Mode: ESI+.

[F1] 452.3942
m/z=133.086, I=1.000
m/z=102.091, I=0.887
m/z=239.149, I=0.727 = C10H23O6+
m/z=122.056, I=0.570
m/z=74.096, I=0.563
m/z=177.926, I=0.518
m/z=84.043, I=0.460
Interpretation: Ion formula probably C24H54NO6+. (p = 0.69) The spectrum may be mixed. It comes off at 4.6 min. Collision energy 30.

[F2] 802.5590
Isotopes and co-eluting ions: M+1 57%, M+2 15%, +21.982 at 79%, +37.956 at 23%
m/z=184.073, I=1.000 = C5H15NO4P+
Interpretation: Ion formula probably C43H81NO10P+. It comes off at 4.6 min. Collision energy 30.

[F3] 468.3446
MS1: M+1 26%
m/z=62.060, I=1.000 = C2H8NO+
m/z=75.044, I=0.609 = C3H7O2+
m/z=98.984, I=0.352 = H4O4P+
m/z=426.307, I=0.254
m/z=328.328, I=0.246
m/z=155.010, I=0.164 = C3H8O5P+
m/z=57.070, I=0.156 = C4H9+
m/z=142.027, I=0.155 = C2H9NO4P+
m/z=88.112, I=0.149 = C5H14N+
m/z=71.085, I=0.134 = C5H11+
m/z=274.973, I=0.126
m/z=164.140, I=0.115
m/z=291.103, I=0.115
m/z=347.302, I=0.111
m/z=391.472, I=0.108
Interpretation: C23H51NO6P+; most likely C23H50NO6P as [M+H]+. No structure assigned. Class: Glycerophospholipids. (p = 0.97). It comes off at 4.6 min. Collision energy 30.

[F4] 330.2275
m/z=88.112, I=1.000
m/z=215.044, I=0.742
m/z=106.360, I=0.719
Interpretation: Composition C17H32NO5+; not identified further. This scan alone may not settle the call. Much of the strong signal is not assigned to this ion. The spectrum may be mixed. It comes off at 4.5 min. Collision energy 30.

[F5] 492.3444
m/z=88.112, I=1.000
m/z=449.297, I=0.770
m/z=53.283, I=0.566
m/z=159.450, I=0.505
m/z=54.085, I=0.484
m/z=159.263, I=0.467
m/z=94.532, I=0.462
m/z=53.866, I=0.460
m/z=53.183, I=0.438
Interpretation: Composition C25H51NO6P+; not identified further. This scan alone may not settle the call. Much of the strong signal is not assigned to this ion. The spectrum may be mixed. It comes off at 4.6 min. Collision energy 30.

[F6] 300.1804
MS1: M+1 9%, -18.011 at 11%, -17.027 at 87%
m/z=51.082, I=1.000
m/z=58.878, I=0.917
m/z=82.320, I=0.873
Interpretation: Ion formula probably C15H26NO5+. This scan alone may not settle the call. Much of the strong signal is not assigned to this ion. It comes off at 4.5 min. Collision energy 30.

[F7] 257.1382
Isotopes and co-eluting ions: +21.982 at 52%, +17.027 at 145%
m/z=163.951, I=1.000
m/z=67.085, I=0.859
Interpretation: Ion formula probably C13H21O5+. Another ion of the same compound would help confirm this. It comes off at 4.5 min. Collision energy 30.

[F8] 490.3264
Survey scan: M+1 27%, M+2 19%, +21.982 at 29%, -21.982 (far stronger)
m/z=447.284, I=1.000 = C21H45NaO6P+ (C2H5N lost)
m/z=88.112, I=0.149 = C5H14N+
m/z=490.322, I=0.124 = C23H50NNaO6P+ precursor
m/z=429.274, I=0.121 = C21H43NaO5P+ (C2H7NO lost)
m/z=59.060, I=0.061
m/z=97.064, I=0.055 = C6H9O+
m/z=448.282, I=0.053
m/z=92.966, I=0.045
m/z=271.263, I=0.044 = C17H35O2+
Interpretation: Probably LPE O-18:0, C23H50NO6P, as [M+Na]+. (p = 0.79). It comes off at 4.6 min. Collision energy 30.

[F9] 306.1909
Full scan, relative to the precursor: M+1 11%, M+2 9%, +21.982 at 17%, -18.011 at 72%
m/z=113.059, I=1.000 = C6H9O2+
m/z=55.248, I=0.485
Interpretation: Ion formula probably C14H28NO6+. This scan alone may not settle the call. (p = 0.83). It comes off at 4.5 min. Collision energy 30.

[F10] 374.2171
m/z=88.112, I=1.000 = C5H14N+
m/z=111.983, I=0.466
m/z=251.369, I=0.455
m/z=74.096, I=0.452 = C4H12N+
m/z=58.163, I=0.437
Interpretation: Ion formula probably C18H32NO7+. This scan alone may not settle the call. (p = 0.83) The spectrum may be mixed. It comes off at 4.6 min. Collision energy 30.

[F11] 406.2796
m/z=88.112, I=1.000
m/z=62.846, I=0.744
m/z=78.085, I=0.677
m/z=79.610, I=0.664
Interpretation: Ion formula probably C20H40NO7+. This scan alone may not settle the call. Much of the strong signal is not assigned to this ion. The spectrum may be mixed. It comes off at 4.5 min. Collision energy 30.

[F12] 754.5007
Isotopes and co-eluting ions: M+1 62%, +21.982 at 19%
m/z=184.073, I=1.000 = C5H15NO4P+
m/z=184.052, I=0.054
m/z=754.494, I=0.044 = C41H73NO9P+ precursor
Interpretation: Ion formula probably C41H73NO9P+. Another ion of the same compound would help confirm this. (p = 0.60). It comes off at 4.6 min. Collision energy 30.

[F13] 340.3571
m/z=340.357, I=1.000 = C22H46NO+ precursor
m/z=298.311, I=0.255 = C19H40NO+ (C3H6 lost)
m/z=62.060, I=0.208 = C2H8NO+
m/z=102.128, I=0.178 = C6H16N+
m/z=119.871, I=0.160
m/z=98.105, I=0.157
m/z=322.931, I=0.146
Interpretation: Ion formula probably C22H46NO+. (p = 0.65) The spectrum may be mixed. It comes off at 4.6 min. Collision energy 30.
Ranked candidates for C22H45NO [M+H]+: N,N-di(propan-2-yl)hexadecanamide, CCCCCCCCCCCCCCCC(=O)N(C(C)C)C(C)C 6%; N-propan-2-ylnonadecanamide, CCCCCCCCCCCCCCCCCCC(=O)NC(C)C 4%; none of these 90%

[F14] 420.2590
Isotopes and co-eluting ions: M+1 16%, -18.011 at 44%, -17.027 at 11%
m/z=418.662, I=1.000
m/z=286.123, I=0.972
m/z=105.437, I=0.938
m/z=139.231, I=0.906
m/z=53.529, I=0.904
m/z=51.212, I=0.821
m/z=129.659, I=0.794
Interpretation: Ion formula probably C20H38NO8+. This scan alone may not settle the call. Much of the strong signal is not assigned to this ion. It comes off at 4.6 min. Collision energy 30.

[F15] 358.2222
m/z=88.112, I=1.000 = C5H14N+
m/z=74.096, I=0.550 = C4H12N+
m/z=130.873, I=0.429
m/z=92.865, I=0.396
Interpretation: Ion formula probably C18H32NO6+. (p = 0.52) The spectrum may be mixed. It comes off at 4.5 min. Collision energy 30.

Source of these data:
Source: Caenorhabditis elegans
Acquired on: Thermo Orbitrap ID-X Tribrid
Medium: NGM plates with OP50, 51 mM NaCl
Method: positive mode lipidomics, C18
Material: whole worms (day 1 adults)
Genotype: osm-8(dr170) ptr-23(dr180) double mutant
Time: day 1 adult
Sample: sample source: C.Elegans tissue
Title: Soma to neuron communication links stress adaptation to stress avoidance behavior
